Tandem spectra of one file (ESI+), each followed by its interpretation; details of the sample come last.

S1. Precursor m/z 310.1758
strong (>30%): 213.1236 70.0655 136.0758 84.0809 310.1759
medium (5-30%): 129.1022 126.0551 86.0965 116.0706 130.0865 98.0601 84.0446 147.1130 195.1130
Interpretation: Likely Pro-Pro-Pro, O=C(O)C1CCCN1C(=O)C1CCCN1C(=O)C1CCCN1 or a close isomer (C15H23N3O4, [M+H]+). Class: Polypeptides. Estimated probability 0.71. Observed at 0.4 min.
Peaks: 310.1759 precursor; 213.1236 C10H17N2O3+; 195.1130 C10H15N2O2+; 147.1130 C6H15N2O2+; 136.0758 C8H10NO+; 130.0865 C6H12NO2+; 129.1022 C6H13N2O+; 126.0551 C6H8NO2+; 116.0706 C5H10NO2+; 98.0601 C5H8NO+; 86.0965 C5H12N+; 84.0809 C5H10N+; 84.0446 C4H6NO+; 70.0655 C4H8N+
Ranked candidates for C15H23N3O4 [M+H]+: 71% Pro-Pro-Pro, O=C(O)C1CCCN1C(=O)C1CCCN1C(=O)C1CCCN1; 29% not listed

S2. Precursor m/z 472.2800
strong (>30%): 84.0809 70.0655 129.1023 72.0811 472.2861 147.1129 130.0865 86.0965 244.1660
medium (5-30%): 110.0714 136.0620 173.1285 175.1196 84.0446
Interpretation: Low-mass fragments fit 173.1285 C8H17N2O2+, 147.1129 C6H15N2O2+, 136.0620 C5H6N5+, 130.0865 C6H12NO2+, 129.1023 C6H13N2O+, 110.0714 C5H8N3+, 86.0965 C5H12N+, 84.0809 C5H10N+, 84.0446 C4H6NO+, 72.0811 C4H10N+, 70.0655 C4H8N+. Ranked ion formulas (unconfirmed): C26H38N3O5+ (score 0.44, explains 93%). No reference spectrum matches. Observed at 0.4 min.

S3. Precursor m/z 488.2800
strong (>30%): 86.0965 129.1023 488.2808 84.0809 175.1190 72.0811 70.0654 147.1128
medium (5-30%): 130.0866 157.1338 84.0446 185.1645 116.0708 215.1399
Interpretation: C20H38N7O7+; most likely C20H37N7O7 as [M+H]+. No structure assigned. This scan alone may not settle the call. Estimated probability 0.88. Observed at 0.4 min.
Peaks: 488.2808 precursor; 215.1399 C10H19N2O3+; 185.1645 C10H21N2O+; 175.1190 C6H15N4O2+; 157.1338 C8H17N2O+; 147.1128 C6H15N2O2+; 130.0866 C6H12NO2+; 129.1023 C6H13N2O+; 116.0708 C5H10NO2+; 86.0965 C5H12N+; 84.0809 C5H10N+; 84.0446 C4H6NO+; 72.0811 C4H10N+; 70.0654 C4H8N+

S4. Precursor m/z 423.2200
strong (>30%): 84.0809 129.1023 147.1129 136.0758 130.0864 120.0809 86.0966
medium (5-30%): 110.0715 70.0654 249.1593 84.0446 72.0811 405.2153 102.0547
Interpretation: Low-mass fragments fit 147.1129 C6H15N2O2+, 136.0758 C8H10NO+, 130.0864 C6H12NO2+, 129.1023 C6H13N2O+, 120.0809 C8H10N+, 102.0547 C4H8NO2+, 86.0966 C5H12N+, 84.0809 C5H10N+, 84.0446 C4H6NO+, 72.0811 C4H10N+, 70.0654 C4H8N+. Ranked ion formulas (unconfirmed): C15H31N6O8+ (score 0.13, explains 96%). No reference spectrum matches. Observed at 0.4 min.

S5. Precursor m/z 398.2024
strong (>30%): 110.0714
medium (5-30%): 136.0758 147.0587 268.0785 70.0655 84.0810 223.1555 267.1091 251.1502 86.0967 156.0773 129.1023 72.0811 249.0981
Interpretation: C17H28N5O6+; most likely C17H27N5O6 as [M+H]+. No structure assigned. Class: Polypeptides. Estimated probability 0.96. Observed at 0.4 min.
Peaks: 267.1091 C11H15N4O4+; 249.0981 C11H13N4O3+; 223.1555 C11H19N4O+; 156.0773 C6H10N3O2+; 136.0758 C8H10NO+; 129.1023 C6H13N2O+; 110.0714 C5H8N3+; 86.0967 C5H12N+; 84.0810 C5H10N+; 72.0811 C4H10N+; 70.0655 C4H8N+
Ranked candidates for C17H27N5O6 [M+H]+: 8% CCC(C)C(NC(=O)C(CCC(=O)O)NC(=O)C(N)Cc1cnc[nH]1)C(=O)O; 6% CC(C)CC(NC(=O)C(CCC(=O)O)NC(=O)C(N)Cc1cnc[nH]1)C(=O)O; 86% not listed

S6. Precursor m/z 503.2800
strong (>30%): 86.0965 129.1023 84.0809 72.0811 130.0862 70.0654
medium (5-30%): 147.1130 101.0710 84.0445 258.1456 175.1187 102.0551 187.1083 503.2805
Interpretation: Best ion formula, uncertain: C21H39N6O8+. Another ion of the same compound would help confirm this. Estimated probability 0.55. Observed at 0.4 min.
Peaks: 503.2805 precursor; 258.1456 C11H20N3O4+; 187.1083 C8H15N2O3+; 175.1187 C6H15N4O2+; 147.1130 C6H15N2O2+; 130.0862 C6H12NO2+; 129.1023 C6H13N2O+; 102.0551 C4H8NO2+; 101.0710 C4H9N2O+; 86.0965 C5H12N+; 84.0809 C5H10N+; 84.0445 C4H6NO+; 72.0811 C4H10N+; 70.0654 C4H8N+

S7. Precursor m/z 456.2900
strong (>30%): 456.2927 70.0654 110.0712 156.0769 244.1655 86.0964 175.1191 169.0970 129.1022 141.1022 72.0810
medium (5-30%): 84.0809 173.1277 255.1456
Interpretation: Low-mass fragments fit 156.0769 C6H10N3O2+, 141.1022 C7H13N2O+, 129.1022 C6H13N2O+, 110.0712 C5H8N3+, 86.0964 C5H12N+, 84.0809 C5H10N+, 72.0810 C4H10N+, 70.0654 C4H8N+. No confident formula. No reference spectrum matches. Observed at 0.4 min.

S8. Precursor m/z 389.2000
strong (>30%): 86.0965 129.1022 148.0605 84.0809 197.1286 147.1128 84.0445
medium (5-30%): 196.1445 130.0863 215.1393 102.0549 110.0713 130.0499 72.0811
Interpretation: Low-mass fragments fit 147.1128 C6H15N2O2+, 130.0863 C6H12NO2+, 130.0499 C5H8NO3+, 129.1022 C6H13N2O+, 110.0713 C5H8N3+, 102.0549 C4H8NO2+, 86.0965 C5H12N+, 84.0809 C5H10N+, 84.0445 C4H6NO+, 72.0811 C4H10N+. Ranked ion formulas (unconfirmed): C14H30N4NaO7+ (score 0.12, explains 100%). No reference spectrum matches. Observed at 0.4 min.

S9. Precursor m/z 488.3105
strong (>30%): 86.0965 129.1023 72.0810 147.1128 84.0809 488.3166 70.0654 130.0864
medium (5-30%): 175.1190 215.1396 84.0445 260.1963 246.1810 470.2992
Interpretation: C22H42N5O7+; most likely C22H41N5O7 as [M+H]+. No structure assigned. Class: Polypeptides. Estimated probability 0.89. Observed at 0.5 min.
Peaks: 470.2992 C22H40N5O6+; 260.1963 C12H26N3O3+; 246.1810 C11H24N3O3+; 215.1396 C10H19N2O3+; 175.1190 C6H15N4O2+; 147.1128 C6H15N2O2+; 130.0864 C6H12NO2+; 129.1023 C6H13N2O+; 86.0965 C5H12N+; 84.0809 C5H10N+; 84.0445 C4H6NO+; 72.0810 C4H10N+; 70.0654 C4H8N+
Ranked candidates for C22H41N5O7 [M+H]+: 5% CC(C)CC(NC(=O)C(N)CCC(=O)O)C(=O)NC(C(=O)NC(CCCCN)C(=O)O)C(C)C (in silico); 3% CCC(C)C(NC(=O)C(N)CCC(=O)O)C(=O)NC(C(=O)NC(CCCCN)C(=O)O)C(C)C (in silico); 3% CC(C)CC(N)C(=O)NC(CCC(=O)O)C(=O)NC(C(=O)NC(CCCCN)C(=O)O)C(C)C (in silico); 89% not listed

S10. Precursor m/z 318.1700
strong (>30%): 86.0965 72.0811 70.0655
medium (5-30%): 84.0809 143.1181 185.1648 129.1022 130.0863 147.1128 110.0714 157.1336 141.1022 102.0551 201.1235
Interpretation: Low-mass fragments fit 157.1336 C8H17N2O+, 147.1128 C6H15N2O2+, 143.1181 C7H15N2O+, 141.1022 C7H13N2O+, 130.0863 C6H12NO2+, 129.1022 C6H13N2O+, 110.0714 C5H8N3+, 102.0551 C4H8NO2+, 86.0965 C5H12N+, 84.0809 C5H10N+, 72.0811 C4H10N+, 70.0655 C4H8N+. No confident formula. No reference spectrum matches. Observed at 0.5 min.

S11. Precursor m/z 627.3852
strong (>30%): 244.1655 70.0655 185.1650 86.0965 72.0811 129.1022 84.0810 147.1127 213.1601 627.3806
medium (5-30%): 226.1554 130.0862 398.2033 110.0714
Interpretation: C28H51N8O8+; most likely C28H50N8O8 as [M+H]+. No structure assigned. Estimated probability 0.80. Observed at 0.5 min.
Peaks: 627.3806 precursor; 398.2033 C17H28N5O6+; 244.1655 C11H22N3O3+; 226.1554 C11H20N3O2+; 213.1601 C11H21N2O2+; 185.1650 C10H21N2O+; 147.1127 C6H15N2O2+; 130.0862 C6H12NO2+; 129.1022 C6H13N2O+; 110.0714 C5H8N3+; 86.0965 C5H12N+; 84.0810 C5H10N+; 72.0811 C4H10N+; 70.0655 C4H8N+

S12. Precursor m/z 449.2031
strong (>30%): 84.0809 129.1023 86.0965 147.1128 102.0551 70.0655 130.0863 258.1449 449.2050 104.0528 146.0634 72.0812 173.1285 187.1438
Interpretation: C18H33N4O7S+; most likely C18H32N4O7S as [M+H]+. No structure assigned. Estimated probability 0.87. Observed at 0.5 min.
Peaks: 449.2050 precursor; 258.1449 C11H20N3O4+; 187.1438 C9H19N2O2+; 173.1285 C8H17N2O2+; 147.1128 C6H15N2O2+; 146.0634 C6H12NOS+; 130.0863 C6H12NO2+; 129.1023 C6H13N2O+; 104.0528 C4H10NS+; 102.0551 C4H8NO2+; 86.0965 C5H12N+; 84.0809 C5H10N+; 72.0812 C4H10N+; 70.0655 C4H8N+
Ranked candidates for C18H32N4O7S [M+H]+: 21% CSCCC(NC(C)=O)C(=O)NC(CCC(=O)O)C(=O)NC(CCCCN)C(=O)O (in silico); 79% not listed

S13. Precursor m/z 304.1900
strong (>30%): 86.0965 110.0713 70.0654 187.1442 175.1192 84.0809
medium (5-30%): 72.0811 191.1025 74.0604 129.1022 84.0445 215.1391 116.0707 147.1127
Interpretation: Low-mass fragments fit 129.1022 C6H13N2O+, 116.0707 C5H10NO2+, 110.0713 C5H8N3+, 86.0965 C5H12N+, 84.0809 C5H10N+, 84.0445 C4H6NO+, 74.0604 C3H8NO+, 72.0811 C4H10N+, 70.0654 C4H8N+. No confident formula. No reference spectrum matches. Observed at 0.5 min.

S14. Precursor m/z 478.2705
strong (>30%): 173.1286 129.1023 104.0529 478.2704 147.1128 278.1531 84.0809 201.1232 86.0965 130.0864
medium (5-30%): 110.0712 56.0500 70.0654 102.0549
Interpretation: C20H40N5O6S+; most likely C20H39N5O6S as [M+H]+. No structure assigned. Class: Polypeptides. Estimated probability 0.85. Observed at 0.5 min.
Peaks: 478.2704 precursor; 278.1531 C11H24N3O3S+; 201.1232 C9H17N2O3+; 173.1286 C8H17N2O2+; 147.1128 C6H15N2O2+; 130.0864 C6H12NO2+; 129.1023 C6H13N2O+; 110.0712 C5H8N3+; 104.0529 C4H10NS+; 102.0549 C4H8NO2+; 86.0965 C5H12N+; 84.0809 C5H10N+; 70.0654 C4H8N+; 56.0500 C3H6N+
Ranked candidates for C20H39N5O6S [M+H]+: 6% CCC(C)C(NC(=O)C(N)CO)C(=O)NC(CCSC)C(=O)NC(CCCCN)C(=O)O (in silico); 4% CSCCC(NC(=O)C(CC(C)C)NC(=O)C(N)CO)C(=O)NC(CCCCN)C(=O)O (in silico); 90% not listed

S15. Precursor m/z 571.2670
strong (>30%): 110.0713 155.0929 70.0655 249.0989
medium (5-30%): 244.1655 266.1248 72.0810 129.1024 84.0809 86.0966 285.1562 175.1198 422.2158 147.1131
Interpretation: Likely CSCCC(NC(=O)C(NC(=O)CNC(=O)C(CCC(N)=O)NC(=O)C(N)Cc1cnc[nH]1)C(C)C)C(=O)O or a close isomer (C23H38N8O7S, [M+H]+). Estimated probability 0.72. Observed at 0.5 min.
Peaks: 249.0989 C11H13N4O3+; 244.1655 C11H22N3O3+; 175.1198 C6H15N4O2+; 155.0929 C6H11N4O+; 147.1131 C6H15N2O2+; 129.1024 C6H13N2O+; 110.0713 C5H8N3+; 86.0966 C5H12N+; 84.0809 C5H10N+; 72.0810 C4H10N+; 70.0655 C4H8N+
Ranked candidates for C23H38N8O7S [M+H]+: 72% CSCCC(NC(=O)C(NC(=O)CNC(=O)C(CCC(N)=O)NC(=O)C(N)Cc1cnc[nH]1)C(C)C)C(=O)O; 28% not listed

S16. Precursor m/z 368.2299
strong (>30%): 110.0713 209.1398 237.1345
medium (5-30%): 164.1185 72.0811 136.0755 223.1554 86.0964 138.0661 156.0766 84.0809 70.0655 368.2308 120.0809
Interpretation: C17H30N5O4+; most likely C17H29N5O4 as [M+H]+. No structure assigned. Estimated probability 1.00. Observed at 0.5 min.
Peaks: 368.2308 precursor; 237.1345 C11H17N4O2+; 223.1554 C11H19N4O+; 209.1398 C10H17N4O+; 164.1185 C9H14N3+; 156.0766 C6H10N3O2+; 138.0661 C6H8N3O+; 136.0755 C8H10NO+; 120.0809 C8H10N+; 110.0713 C5H8N3+; 86.0964 C5H12N+; 84.0809 C5H10N+; 72.0811 C4H10N+; 70.0655 C4H8N+
Ranked candidates for C17H29N5O4 [M+H]+: 17% CCC(C)C(NC(=O)C(NC(=O)C(N)Cc1cnc[nH]1)C(C)C)C(=O)O; 6% CC(C)CC(NC(=O)C(NC(=O)C(N)Cc1cnc[nH]1)C(C)C)C(=O)O; 77% not listed

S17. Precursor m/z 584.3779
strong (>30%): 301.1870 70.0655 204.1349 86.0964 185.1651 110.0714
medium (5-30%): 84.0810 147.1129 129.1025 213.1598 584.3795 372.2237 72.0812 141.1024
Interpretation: C27H50N7O7+; most likely C27H49N7O7 as [M+H]+. No structure assigned. Class: Polypeptides. Estimated probability 0.73. Observed at 0.5 min.
Peaks: 584.3795 precursor; 372.2237 C16H30N5O5+; 301.1870 C13H25N4O4+; 213.1598 C11H21N2O2+; 204.1349 C8H18N3O3+; 185.1651 C10H21N2O+; 147.1129 C6H15N2O2+; 141.1024 C7H13N2O+; 129.1025 C6H13N2O+; 110.0714 C5H8N3+; 86.0964 C5H12N+; 84.0810 C5H10N+; 72.0812 C4H10N+; 70.0655 C4H8N+

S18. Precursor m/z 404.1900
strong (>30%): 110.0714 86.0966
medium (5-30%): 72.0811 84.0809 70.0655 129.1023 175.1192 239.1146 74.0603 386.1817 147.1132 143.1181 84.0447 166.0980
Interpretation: Low-mass fragments fit 147.1132 C6H15N2O2+, 143.1181 C7H15N2O+, 129.1023 C6H13N2O+, 110.0714 C5H8N3+, 86.0966 C5H12N+, 84.0809 C5H10N+, 84.0447 C4H6NO+, 74.0603 C3H8NO+, 72.0811 C4H10N+, 70.0655 C4H8N+. No confident formula. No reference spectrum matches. Observed at 0.5 min.

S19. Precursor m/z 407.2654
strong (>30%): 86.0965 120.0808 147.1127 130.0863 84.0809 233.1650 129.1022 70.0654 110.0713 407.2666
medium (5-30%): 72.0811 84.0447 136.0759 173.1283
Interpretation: [M+H]+ of C21H34N4O4; a weak lead is FIK, CCC(C)C(NC(=O)C(N)Cc1ccccc1)C(=O)NC(CCCCN)C(=O)O or something close to it. Class: Polypeptides. Estimated probability 0.53. Observed at 0.6 min.
Peaks: 407.2666 precursor; 233.1650 C14H21N2O+; 173.1283 C8H17N2O2+; 147.1127 C6H15N2O2+; 136.0759 C8H10NO+; 130.0863 C6H12NO2+; 129.1022 C6H13N2O+; 120.0808 C8H10N+; 110.0713 C5H8N3+; 86.0965 C5H12N+; 84.0809 C5H10N+; 84.0447 C4H6NO+; 72.0811 C4H10N+; 70.0654 C4H8N+
Ranked candidates for C21H34N4O4 [M+H]+: 19% phenylalanylleucyllysine, CC(C)CC(NC(=O)C(N)Cc1ccccc1)C(=O)NC(CCCCN)C(=O)O; 13% FIK, CCC(C)C(NC(=O)C(N)Cc1ccccc1)C(=O)NC(CCCCN)C(=O)O; 3% leucylphenylalanyllysine, CC(C)CC(N)C(=O)NC(Cc1ccccc1)C(=O)NC(CCCCN)C(=O)O; 65% not listed

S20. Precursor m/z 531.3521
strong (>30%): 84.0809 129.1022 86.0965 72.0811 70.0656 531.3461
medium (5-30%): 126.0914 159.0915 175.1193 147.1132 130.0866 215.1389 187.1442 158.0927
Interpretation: C24H47N6O7+; most likely C24H46N6O7 as [M+H]+. No structure assigned. Class: Carboxylic acids and derivatives. Estimated probability 0.79. Observed at 0.6 min.
Peaks: 531.3461 precursor; 215.1389 C10H19N2O3+; 187.1442 C9H19N2O2+; 175.1193 C6H15N4O2+; 159.0915 C10H11N2+; 158.0927 C6H12N3O2+; 147.1132 C6H15N2O2+; 130.0866 C6H12NO2+; 129.1022 C6H13N2O+; 126.0914 C7H12NO+; 86.0965 C5H12N+; 84.0809 C5H10N+; 72.0811 C4H10N+; 70.0656 C4H8N+

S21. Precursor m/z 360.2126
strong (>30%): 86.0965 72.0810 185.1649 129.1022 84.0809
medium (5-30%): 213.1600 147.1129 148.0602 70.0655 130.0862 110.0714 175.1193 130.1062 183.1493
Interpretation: [M+H]+ of C16H29N3O6; a weak lead is Leu-Val-Glu, CC(C)CC(N)C(=O)NC(C(=O)NC(CCC(=O)O)C(=O)O)C(C)C or something close to it. Class: Polypeptides. Estimated probability 0.51. Observed at 0.6 min.
Peaks: 213.1600 C11H21N2O2+; 185.1649 C10H21N2O+; 183.1493 C10H19N2O+; 148.0602 C5H10NO4+; 147.1129 C6H15N2O2+; 130.0862 C6H12NO2+; 129.1022 C6H13N2O+; 110.0714 C5H8N3+; 86.0965 C5H12N+; 84.0809 C5H10N+; 72.0810 C4H10N+; 70.0655 C4H8N+
Ranked candidates for C16H29N3O6 [M+H]+: 6% Val-Ile-Glu, CCC(C)C(NC(=O)C(N)C(C)C)C(=O)NC(CCC(=O)O)C(=O)O; 4% Leu-Val-Glu, CC(C)CC(N)C(=O)NC(C(=O)NC(CCC(=O)O)C(=O)O)C(C)C; 4% Ile-Val-Glu, CCC(C)C(N)C(=O)NC(C(=O)NC(CCC(=O)O)C(=O)O)C(C)C; 86% not listed

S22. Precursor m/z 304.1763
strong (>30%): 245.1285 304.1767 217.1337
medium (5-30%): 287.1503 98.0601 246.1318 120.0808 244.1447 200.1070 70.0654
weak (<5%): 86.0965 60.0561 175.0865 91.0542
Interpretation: Likely N=C(N)NCCCC1NC(=O)C(Cc2ccccc2)NC1=O or a close isomer (C15H21N5O2, [M+H]+). Class: Carboxylic acids and derivatives. Estimated probability 0.76. Observed at 0.6 min.
Peaks: 304.1767 precursor; 287.1503 C15H19N4O2+; 245.1285 C14H17N2O2+; 244.1447 C14H18N3O+; 217.1337 C13H17N2O+; 200.1070 C13H14NO+; 120.0808 C8H10N+; 98.0601 C5H8NO+; 86.0965 C5H12N+; 70.0654 C4H8N+
Ranked candidates for C15H21N5O2 [M+H]+: 76% N=C(N)NCCCC1NC(=O)C(Cc2ccccc2)NC1=O; 24% not listed

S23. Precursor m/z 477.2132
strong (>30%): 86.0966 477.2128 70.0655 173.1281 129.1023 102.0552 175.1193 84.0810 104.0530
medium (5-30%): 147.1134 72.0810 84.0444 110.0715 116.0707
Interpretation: C18H33N6O7S+; most likely C18H32N6O7S as [M+H]+. No structure assigned. This scan alone may not settle the call. Estimated probability 0.87. Observed at 0.6 min.
Peaks: 477.2128 precursor; 175.1193 C6H15N4O2+; 173.1281 C8H17N2O2+; 147.1134 C6H15N2O2+; 129.1023 C6H13N2O+; 116.0707 C5H10NO2+; 110.0715 C5H8N3+; 104.0530 C4H10NS+; 102.0552 C4H8NO2+; 86.0966 C5H12N+; 84.0810 C5H10N+; 84.0444 C4H6NO+; 72.0810 C4H10N+; 70.0655 C4H8N+

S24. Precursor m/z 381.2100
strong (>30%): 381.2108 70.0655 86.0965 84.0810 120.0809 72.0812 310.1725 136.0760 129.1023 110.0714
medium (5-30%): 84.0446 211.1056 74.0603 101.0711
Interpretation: Best ion formula, uncertain: C16H30N4NaO5+. Another ion of the same compound would help confirm this. Estimated probability 0.64. Observed at 0.6 min.
Peaks: 381.2108 precursor; 310.1725 C13H25N3NaO4+; 211.1056 C8H16N2NaO3+; 136.0760 C8H10NO+; 129.1023 C6H13N2O+; 120.0809 C8H10N+; 110.0714 C5H8N3+; 101.0711 C4H9N2O+; 86.0965 C5H12N+; 84.0810 C5H10N+; 84.0446 C4H6NO+; 74.0603 C3H8NO+; 72.0812 C4H10N+; 70.0655 C4H8N+

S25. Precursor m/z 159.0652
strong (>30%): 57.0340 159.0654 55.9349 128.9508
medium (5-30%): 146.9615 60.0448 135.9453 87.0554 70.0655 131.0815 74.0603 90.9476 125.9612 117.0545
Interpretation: Neutral losses: C2H2O to 117.0545. Low-mass fragments fit 117.0545 C5H9O3+, 87.0554 C3H7N2O+, 57.0340 C3H5O+. No confident formula. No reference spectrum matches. Observed at 0.6 min.

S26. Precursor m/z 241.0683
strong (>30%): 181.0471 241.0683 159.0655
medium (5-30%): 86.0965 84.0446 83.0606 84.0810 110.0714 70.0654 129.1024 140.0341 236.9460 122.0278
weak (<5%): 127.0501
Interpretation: Neutral losses: C2H4O2 to 181.0471. Low-mass fragments fit 110.0714 C5H8N3+, 84.0446 C4H6NO+, 83.0606 C4H7N2+, 70.0654 C4H8N+. No confident formula. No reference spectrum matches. Observed at 0.6 min.

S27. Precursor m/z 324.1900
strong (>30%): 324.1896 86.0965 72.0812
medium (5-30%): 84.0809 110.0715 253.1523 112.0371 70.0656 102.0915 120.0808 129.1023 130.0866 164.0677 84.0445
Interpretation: Best ion formula, uncertain: C14H27N3NaO4+. Estimated probability 0.57. Observed at 0.6 min.
Peaks: 324.1896 precursor; 253.1523 C11H22N2NaO3+; 164.0677 C7H11NNaO2+; 130.0866 C6H12NO2+; 129.1023 C6H13N2O+; 120.0808 C8H10N+; 112.0371 C3H7NNaO2+; 110.0715 C5H8N3+; 102.0915 C5H12NO+; 86.0965 C5H12N+; 84.0809 C5H10N+; 84.0445 C4H6NO+; 72.0812 C4H10N+; 70.0656 C4H8N+

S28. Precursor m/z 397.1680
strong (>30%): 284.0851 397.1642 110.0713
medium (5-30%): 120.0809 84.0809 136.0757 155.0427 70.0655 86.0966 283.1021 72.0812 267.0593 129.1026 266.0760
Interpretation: Low-mass fragments fit 136.0757 C8H10NO+, 129.1026 C6H13N2O+, 120.0809 C8H10N+, 110.0713 C5H8N3+, 86.0966 C5H12N+, 84.0809 C5H10N+, 72.0812 C4H10N+, 70.0655 C4H8N+. No confident formula. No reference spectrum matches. Observed at 0.6 min.

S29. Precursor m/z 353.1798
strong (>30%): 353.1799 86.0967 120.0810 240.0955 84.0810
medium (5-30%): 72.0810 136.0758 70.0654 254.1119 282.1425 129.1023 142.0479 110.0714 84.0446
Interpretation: Low-mass fragments fit 136.0758 C8H10NO+, 129.1023 C6H13N2O+, 120.0810 C8H10N+, 110.0714 C5H8N3+, 86.0967 C5H12N+, 84.0810 C5H10N+, 84.0446 C4H6NO+, 72.0810 C4H10N+, 70.0654 C4H8N+. No confident formula. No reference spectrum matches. Observed at 0.6 min.

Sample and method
Source: Mus musculus
Instrument: Q Exactive
Method: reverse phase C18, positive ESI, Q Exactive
Extract: methanol-water (1:1)
Study: ABX 3D Mouse Plates 1-16
